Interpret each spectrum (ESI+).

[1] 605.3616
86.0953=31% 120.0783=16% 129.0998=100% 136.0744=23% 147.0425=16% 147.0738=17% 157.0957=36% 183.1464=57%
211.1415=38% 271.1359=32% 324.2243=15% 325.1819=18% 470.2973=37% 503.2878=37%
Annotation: Fragments with one fitting formula: 86.0953 C5H12N+. Commonly read as 86.0953 (leucine or isoleucine immonium), though other structures fit. No confident formula. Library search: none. It comes off at 214 s.

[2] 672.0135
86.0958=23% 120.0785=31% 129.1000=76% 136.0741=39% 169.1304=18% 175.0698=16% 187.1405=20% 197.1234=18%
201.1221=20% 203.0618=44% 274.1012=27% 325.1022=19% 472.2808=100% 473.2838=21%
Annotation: Fragments with one fitting formula: 86.0958 C5H12N+. Commonly read as 86.0958 (leucine or isoleucine immonium), though other structures fit. No confident formula. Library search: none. It comes off at 215 s.

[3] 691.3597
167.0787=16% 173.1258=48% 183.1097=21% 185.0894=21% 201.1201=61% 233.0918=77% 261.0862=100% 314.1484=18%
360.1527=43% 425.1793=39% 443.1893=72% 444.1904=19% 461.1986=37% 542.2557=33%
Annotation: No confident formula. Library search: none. It comes off at 215 s.

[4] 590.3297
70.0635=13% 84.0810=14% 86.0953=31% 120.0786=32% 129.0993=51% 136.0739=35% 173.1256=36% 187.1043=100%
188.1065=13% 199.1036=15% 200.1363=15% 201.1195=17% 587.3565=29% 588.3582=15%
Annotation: Fragments with one fitting formula: 86.0953 C5H12N+, 84.0810 C5H10N+, 70.0635 C4H8N+. Commonly read as 86.0953 (leucine or isoleucine immonium), though other structures fit. No confident formula. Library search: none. It comes off at 216 s.

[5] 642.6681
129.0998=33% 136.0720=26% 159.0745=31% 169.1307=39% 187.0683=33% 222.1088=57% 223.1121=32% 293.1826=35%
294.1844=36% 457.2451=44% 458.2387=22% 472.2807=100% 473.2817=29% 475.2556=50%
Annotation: No confident formula. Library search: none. It comes off at 216 s.

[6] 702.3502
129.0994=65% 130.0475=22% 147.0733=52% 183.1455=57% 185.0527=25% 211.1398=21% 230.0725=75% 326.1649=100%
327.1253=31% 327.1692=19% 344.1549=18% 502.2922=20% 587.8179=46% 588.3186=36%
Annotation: No confident formula. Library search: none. It comes off at 217 s.

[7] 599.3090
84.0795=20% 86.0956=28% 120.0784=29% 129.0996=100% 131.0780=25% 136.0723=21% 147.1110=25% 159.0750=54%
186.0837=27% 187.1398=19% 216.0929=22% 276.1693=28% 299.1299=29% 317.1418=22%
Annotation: Fragments with one fitting formula: 147.1110 C6H15N2O2+, 86.0956 C5H12N+, 84.0795 C5H10N+. Commonly read as 86.0956 (leucine or isoleucine immonium), 84.0795 (lysine or pipecolate immonium), though other structures fit. No confident formula. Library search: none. It comes off at 217 s.

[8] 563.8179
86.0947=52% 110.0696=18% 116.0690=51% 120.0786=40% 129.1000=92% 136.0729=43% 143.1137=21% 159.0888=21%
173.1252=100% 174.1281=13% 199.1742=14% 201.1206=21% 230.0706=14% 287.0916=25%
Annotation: Fragments with one fitting formula: 116.0690 C5H10NO2+, 86.0947 C5H12N+. Commonly read as 86.0947 (leucine or isoleucine immonium), though other structures fit. No confident formula. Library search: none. It comes off at 218 s.

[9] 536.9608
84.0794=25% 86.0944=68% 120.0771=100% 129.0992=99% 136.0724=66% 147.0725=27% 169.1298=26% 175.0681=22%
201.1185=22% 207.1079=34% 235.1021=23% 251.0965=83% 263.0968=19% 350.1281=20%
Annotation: Fragments with one fitting formula: 86.0944 C5H12N+, 84.0794 C5H10N+. Commonly read as 86.0944 (leucine or isoleucine immonium), 84.0794 (lysine or pipecolate immonium), though other structures fit. No confident formula. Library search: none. It comes off at 219 s.

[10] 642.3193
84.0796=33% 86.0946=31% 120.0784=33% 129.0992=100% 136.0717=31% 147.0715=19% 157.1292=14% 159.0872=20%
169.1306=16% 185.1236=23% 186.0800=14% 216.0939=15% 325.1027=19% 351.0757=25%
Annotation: Fragments with one fitting formula: 86.0946 C5H12N+, 84.0796 C5H10N+. Commonly read as 86.0946 (leucine or isoleucine immonium), 84.0796 (lysine or pipecolate immonium), though other structures fit. No confident formula. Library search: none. It comes off at 219 s.

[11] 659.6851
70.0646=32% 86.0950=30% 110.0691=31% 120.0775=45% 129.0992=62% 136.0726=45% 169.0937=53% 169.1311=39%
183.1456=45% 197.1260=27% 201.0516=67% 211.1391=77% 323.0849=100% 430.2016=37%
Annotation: Fragments with one fitting formula: 86.0950 C5H12N+, 70.0646 C4H8N+. Commonly read as 86.0950 (leucine or isoleucine immonium), 70.0646 (proline immonium), though other structures fit. No confident formula. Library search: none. It comes off at 220 s.

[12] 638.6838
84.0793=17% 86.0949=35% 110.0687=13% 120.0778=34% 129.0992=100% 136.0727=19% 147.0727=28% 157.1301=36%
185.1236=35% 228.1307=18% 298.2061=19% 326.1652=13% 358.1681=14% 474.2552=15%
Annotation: Fragments with one fitting formula: 86.0949 C5H12N+, 84.0793 C5H10N+. Commonly read as 86.0949 (leucine or isoleucine immonium), 84.0793 (lysine or pipecolate immonium), though other structures fit. No confident formula. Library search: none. It comes off at 221 s.

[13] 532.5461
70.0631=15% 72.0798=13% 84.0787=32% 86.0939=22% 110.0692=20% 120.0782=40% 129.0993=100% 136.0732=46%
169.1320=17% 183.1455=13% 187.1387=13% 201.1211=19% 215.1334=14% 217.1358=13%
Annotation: Fragments with one fitting formula: 84.0787 C5H10N+, 72.0798 C4H10N+, 70.0631 C4H8N+. Commonly read as 84.0787 (lysine or pipecolate immonium), 70.0631 (proline immonium), though other structures fit. No confident formula. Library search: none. It comes off at 221 s.

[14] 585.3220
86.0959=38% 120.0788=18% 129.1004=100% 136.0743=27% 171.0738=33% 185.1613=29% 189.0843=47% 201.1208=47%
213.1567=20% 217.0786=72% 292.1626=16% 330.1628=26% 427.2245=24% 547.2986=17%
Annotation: Fragments with one fitting formula: 86.0959 C5H12N+. Commonly read as 86.0959 (leucine or isoleucine immonium), though other structures fit. No confident formula. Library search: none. It comes off at 222 s.

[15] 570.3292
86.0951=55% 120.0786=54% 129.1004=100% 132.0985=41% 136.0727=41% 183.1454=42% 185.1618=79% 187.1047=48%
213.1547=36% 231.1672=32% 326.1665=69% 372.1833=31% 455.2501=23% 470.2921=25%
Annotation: Fragments with one fitting formula: 86.0951 C5H12N+. Commonly read as 86.0951 (leucine or isoleucine immonium), though other structures fit. No confident formula. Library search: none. It comes off at 224 s.

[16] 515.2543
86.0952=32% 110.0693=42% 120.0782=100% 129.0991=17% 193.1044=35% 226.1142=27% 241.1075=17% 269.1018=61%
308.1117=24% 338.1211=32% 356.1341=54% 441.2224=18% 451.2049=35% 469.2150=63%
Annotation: Losses from the precursor: C2H6O to 469.2150. Fragments with one fitting formula: 86.0952 C5H12N+. Commonly read as 86.0952 (leucine or isoleucine immonium), though other structures fit. No confident formula. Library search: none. It comes off at 225 s.

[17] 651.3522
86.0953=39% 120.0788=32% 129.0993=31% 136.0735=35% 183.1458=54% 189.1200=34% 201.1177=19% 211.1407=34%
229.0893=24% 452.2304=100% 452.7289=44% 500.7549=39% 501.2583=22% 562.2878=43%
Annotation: Fragments with one fitting formula: 86.0953 C5H12N+. Commonly read as 86.0953 (leucine or isoleucine immonium), though other structures fit. No confident formula. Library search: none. It comes off at 225 s.

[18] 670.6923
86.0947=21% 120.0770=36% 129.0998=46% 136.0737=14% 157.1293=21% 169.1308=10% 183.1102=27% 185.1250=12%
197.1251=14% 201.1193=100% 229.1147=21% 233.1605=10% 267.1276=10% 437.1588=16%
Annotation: Fragments with one fitting formula: 86.0947 C5H12N+. Commonly read as 86.0947 (leucine or isoleucine immonium), though other structures fit. No confident formula. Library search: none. It comes off at 226 s.

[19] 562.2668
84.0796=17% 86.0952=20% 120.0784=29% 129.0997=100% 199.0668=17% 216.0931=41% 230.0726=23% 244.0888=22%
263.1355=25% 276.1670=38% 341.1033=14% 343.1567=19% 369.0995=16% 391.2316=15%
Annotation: Fragments with one fitting formula: 86.0952 C5H12N+, 84.0796 C5H10N+. Commonly read as 86.0952 (leucine or isoleucine immonium), 84.0796 (lysine or pipecolate immonium), though other structures fit. No confident formula. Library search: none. It comes off at 227 s.

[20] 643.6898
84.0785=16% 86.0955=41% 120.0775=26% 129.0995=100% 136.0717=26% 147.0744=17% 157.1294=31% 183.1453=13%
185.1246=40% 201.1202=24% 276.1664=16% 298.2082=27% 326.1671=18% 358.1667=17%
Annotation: Fragments with one fitting formula: 147.0744 C5H11N2O3+, 86.0955 C5H12N+. Commonly read as 86.0955 (leucine or isoleucine immonium), though other structures fit. No confident formula. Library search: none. It comes off at 227 s.

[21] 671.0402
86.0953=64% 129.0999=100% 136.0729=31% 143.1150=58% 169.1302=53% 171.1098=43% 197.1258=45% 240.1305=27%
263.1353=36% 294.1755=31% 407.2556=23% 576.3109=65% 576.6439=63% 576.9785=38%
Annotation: Fragments with one fitting formula: 86.0953 C5H12N+. Commonly read as 86.0953 (leucine or isoleucine immonium), though other structures fit. No confident formula. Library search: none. It comes off at 228 s.

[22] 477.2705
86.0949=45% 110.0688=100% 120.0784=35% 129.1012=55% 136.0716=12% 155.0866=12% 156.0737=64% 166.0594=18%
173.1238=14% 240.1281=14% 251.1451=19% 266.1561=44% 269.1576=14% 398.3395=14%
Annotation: Fragments with one fitting formula: 86.0949 C5H12N+. Commonly read as 86.0949 (leucine or isoleucine immonium), though other structures fit. No confident formula. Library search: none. It comes off at 229 s.

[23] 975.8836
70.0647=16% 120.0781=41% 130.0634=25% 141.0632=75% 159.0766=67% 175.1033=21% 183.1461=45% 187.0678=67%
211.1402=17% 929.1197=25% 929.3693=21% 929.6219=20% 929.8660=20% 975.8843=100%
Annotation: Fragments with one fitting formula: 70.0647 C4H8N+. Commonly read as 70.0647 (proline immonium), though other structures fit. No confident formula. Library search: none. It comes off at 230 s.

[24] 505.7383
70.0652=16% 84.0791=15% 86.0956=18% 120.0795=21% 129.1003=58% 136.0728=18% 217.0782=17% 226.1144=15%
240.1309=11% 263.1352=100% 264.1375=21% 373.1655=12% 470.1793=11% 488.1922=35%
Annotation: Fragments with one fitting formula: 86.0956 C5H12N+, 84.0791 C5H10N+, 70.0652 C4H8N+. Commonly read as 86.0956 (leucine or isoleucine immonium), 84.0791 (lysine or pipecolate immonium), 70.0652 (proline immonium), though other structures fit. No confident formula. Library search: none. It comes off at 230 s.

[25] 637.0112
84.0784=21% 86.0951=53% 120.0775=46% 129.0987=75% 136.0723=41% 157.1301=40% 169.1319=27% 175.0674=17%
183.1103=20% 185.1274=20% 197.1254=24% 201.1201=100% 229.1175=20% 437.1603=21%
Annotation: Fragments with one fitting formula: 86.0951 C5H12N+. Commonly read as 86.0951 (leucine or isoleucine immonium), though other structures fit. No confident formula. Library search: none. It comes off at 230 s.

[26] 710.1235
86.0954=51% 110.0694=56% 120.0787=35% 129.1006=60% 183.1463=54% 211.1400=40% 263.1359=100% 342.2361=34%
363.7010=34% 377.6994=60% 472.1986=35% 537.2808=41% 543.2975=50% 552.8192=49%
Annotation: Fragments with one fitting formula: 86.0954 C5H12N+. Commonly read as 86.0954 (leucine or isoleucine immonium), though other structures fit. No confident formula. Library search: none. It comes off at 232 s.

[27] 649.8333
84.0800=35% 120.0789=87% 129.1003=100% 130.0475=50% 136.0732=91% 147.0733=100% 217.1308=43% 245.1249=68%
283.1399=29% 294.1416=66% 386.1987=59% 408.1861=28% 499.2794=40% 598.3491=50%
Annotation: Fragments with one fitting formula: 84.0800 C5H10N+. Commonly read as 84.0800 (lysine or pipecolate immonium), though other structures fit. No confident formula. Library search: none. It comes off at 232 s.

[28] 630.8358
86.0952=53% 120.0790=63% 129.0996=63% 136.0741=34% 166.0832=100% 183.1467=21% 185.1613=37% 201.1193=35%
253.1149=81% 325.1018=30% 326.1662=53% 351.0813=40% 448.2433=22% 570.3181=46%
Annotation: Fragments with one fitting formula: 86.0952 C5H12N+. Commonly read as 86.0952 (leucine or isoleucine immonium), though other structures fit. No confident formula. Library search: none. It comes off at 233 s.

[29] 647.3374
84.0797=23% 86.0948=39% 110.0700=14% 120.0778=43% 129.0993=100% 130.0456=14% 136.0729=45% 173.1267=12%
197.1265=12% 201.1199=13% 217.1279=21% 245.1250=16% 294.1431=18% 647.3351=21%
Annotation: Ion formula probably C31H47N6O9+. The call may need more than this one scan. Estimated probability 0.63. It comes off at 233 s.
Peak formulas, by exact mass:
  647.3351 C31H47N6O9+ (precursor)
  217.1279 C8H17N4O3+
  110.0700 C5H8N3+
  86.0948 C5H12N+
  84.0797 C5H10N+

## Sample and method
Species: Solanum tuberosum
Instrument: maXis
Preparation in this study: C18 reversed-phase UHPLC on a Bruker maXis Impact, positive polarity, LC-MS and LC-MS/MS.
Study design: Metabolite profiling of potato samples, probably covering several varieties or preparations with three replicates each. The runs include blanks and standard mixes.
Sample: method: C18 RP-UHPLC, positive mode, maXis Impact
Title: Food potato 2018
Keywords: Food, potato
